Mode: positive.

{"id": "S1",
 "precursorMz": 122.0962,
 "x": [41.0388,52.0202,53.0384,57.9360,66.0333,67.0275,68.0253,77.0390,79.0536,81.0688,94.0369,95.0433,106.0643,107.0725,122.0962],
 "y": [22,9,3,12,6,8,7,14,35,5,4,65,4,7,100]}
C8H12N+; most likely C8H11N as [M+H]+. No structure assigned.

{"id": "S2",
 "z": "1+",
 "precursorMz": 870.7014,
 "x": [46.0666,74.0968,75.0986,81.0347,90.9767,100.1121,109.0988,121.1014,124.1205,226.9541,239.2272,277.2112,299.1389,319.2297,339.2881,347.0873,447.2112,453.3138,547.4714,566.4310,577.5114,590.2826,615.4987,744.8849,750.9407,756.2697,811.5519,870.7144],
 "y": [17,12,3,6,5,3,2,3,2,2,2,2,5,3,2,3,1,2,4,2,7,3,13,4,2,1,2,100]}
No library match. No formula scored well. By mass alone: 121.1014 C9H13+, 100.1121 C6H14N+, 74.0968 C4H12N+.

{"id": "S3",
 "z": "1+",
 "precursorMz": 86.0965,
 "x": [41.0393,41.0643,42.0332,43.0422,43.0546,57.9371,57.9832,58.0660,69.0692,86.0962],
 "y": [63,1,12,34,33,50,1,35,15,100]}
C5H12N+; most likely C5H11N as [M+H]+. No structure assigned. This spectrum alone may not be enough to confirm it.
Candidates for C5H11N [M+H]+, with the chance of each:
Piperidine, C1CCNCC1, p=15%
Cyclopentylamine, NC1CCCC1, p=7%
not listed, p=78%

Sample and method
Sample origin: Homo sapiens
Instrument: 6545 Q-TOF LC/MS
Project: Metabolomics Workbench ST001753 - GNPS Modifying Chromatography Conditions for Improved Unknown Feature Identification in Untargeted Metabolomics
Keywords: GNPS
